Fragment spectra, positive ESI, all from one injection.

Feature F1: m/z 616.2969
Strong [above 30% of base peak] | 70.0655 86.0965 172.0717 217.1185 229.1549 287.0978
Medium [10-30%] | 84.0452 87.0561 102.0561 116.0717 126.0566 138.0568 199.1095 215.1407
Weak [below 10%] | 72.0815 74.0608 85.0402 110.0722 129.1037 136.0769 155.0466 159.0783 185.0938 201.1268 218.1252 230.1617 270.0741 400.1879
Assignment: Ion C25H42N7O11+, likely [M+H]+ of C25H41N7O11; structure open. A better scan would help confirm this. RT = 108 s.
Assigned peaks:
  70.0655 C4H8N+
  72.0815 C4H10N+
  74.0608 C3H8NO+
  84.0452 C4H6NO+
  85.0402 C3H5N2O+
  86.0965 C5H12N+
  87.0561 C3H7N2O+
  102.0561 C4H8NO2+
  110.0722 C5H8N3+
  116.0717 C5H10NO2+
  136.0769 C8H10NO+
  172.0717 C6H10N3O3+
  199.1095 C12H13N3+•
  201.1268 C14H17O+
  215.1407 C10H19N2O3+
  218.1252 C7H16N5O3+
  229.1549 C11H21N2O3+
  230.1617 C9H20N5O2+

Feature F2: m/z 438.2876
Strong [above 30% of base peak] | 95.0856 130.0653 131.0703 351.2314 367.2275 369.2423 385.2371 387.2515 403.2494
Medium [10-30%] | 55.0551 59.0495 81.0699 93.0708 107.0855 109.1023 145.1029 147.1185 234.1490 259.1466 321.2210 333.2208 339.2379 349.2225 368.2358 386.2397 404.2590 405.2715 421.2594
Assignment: Tentative composition C24H40NO6+. RT = 220 s.
Assigned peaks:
  55.0551 C4H7+
  59.0495 C3H7O+
  81.0699 C6H9+
  93.0708 C7H9+
  95.0856 C7H11+
  107.0855 C8H11+
  109.1023 C8H13+
  130.0653 C9H8N+
  131.0703 C6H11O3+
  234.1490 C14H20NO2+
  321.2210 C23H29O+ loss of CH11NO5
  349.2225 C20H31NO4+•
  367.2275 C24H31O3+ loss of H9NO3
  368.2358 C24H32O3+•
  385.2371 C24H33O4+ loss of 2 H2O + NH3
  403.2494 C24H35O5+ loss of H2O + NH3
  404.2590 C24H36O5+•
  421.2594 C24H37O6+ loss of NH3

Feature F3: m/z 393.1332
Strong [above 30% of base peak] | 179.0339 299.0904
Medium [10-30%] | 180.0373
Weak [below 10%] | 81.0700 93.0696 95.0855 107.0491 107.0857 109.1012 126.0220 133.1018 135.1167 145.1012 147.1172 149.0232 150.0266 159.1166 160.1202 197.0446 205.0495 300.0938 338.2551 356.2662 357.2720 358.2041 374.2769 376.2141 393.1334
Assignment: Ion C23H21O6+, likely [M+H]+ of C23H20O6; structure open. RT = 254 s.
Ranked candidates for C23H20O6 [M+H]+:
  COc1cc(O)c(Cc2ccccc2O)c(O)c1C(=O)C=Cc1ccc(O)cc1 (0.07)
  COc1cc(O)c(Cc2ccccc2O)c2c1C(=O)CC(c1ccc(O)cc1)O2 (in silico) (0.04)
  Methylphelligrin B, COc1cc(O)c2c(c1Cc1ccccc1O)OC(c1ccc(O)cc1)CC2=O (0.04)
  not listed (0.85)
Assigned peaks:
  149.0232 C8H5O3+
  179.0339 C9H7O4+
  197.0446 C9H9O5+ loss of C14H12O
  299.0904 C17H15O5+ loss of C6H6O
  393.1334 C23H21O6+ precursor

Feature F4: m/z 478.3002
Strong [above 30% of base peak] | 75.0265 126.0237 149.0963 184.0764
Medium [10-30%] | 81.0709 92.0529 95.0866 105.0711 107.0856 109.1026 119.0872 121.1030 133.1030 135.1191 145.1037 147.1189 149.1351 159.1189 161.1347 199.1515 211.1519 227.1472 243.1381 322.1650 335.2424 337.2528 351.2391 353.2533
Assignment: Low-mass fragments fit 107.0856 C8H11+, 105.0711 C8H9+, 95.0866 C7H11+, 81.0709 C6H9+. No formula scored well. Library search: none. RT = 259 s

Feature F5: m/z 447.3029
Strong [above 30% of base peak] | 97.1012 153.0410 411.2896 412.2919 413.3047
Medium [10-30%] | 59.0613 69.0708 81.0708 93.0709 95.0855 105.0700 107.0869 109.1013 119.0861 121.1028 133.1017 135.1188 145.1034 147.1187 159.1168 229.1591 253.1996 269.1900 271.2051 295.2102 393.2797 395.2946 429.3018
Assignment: Low-mass fragments fit 159.1168 C12H15+, 133.1017 C10H13+, 119.0861 C9H11+, 109.1013 C8H13+, 105.0700 C8H9+, 97.1012 C7H13+, 95.0855 C7H11+, 93.0709 C7H9+, 81.0708 C6H9+, 69.0708 C5H9+, 59.0613 C2H7N2+. No formula scored well. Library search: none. RT = 285 s

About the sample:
Source: Mus musculus
MS platform: Q-Exactive
Preparation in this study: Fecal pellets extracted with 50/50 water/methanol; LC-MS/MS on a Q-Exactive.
Run details: material: feces; dose: 8 weeks; extract: 50/50 water/methanol; medium: high-fat diet; time: collection 15; treatment: room air control; setting: On counter; genotype: LDLR knockout; latitude and longitude as deposited: 32.84 N, 117.26 W; cage: 4
Dataset: Mouse Fecal Metabolites
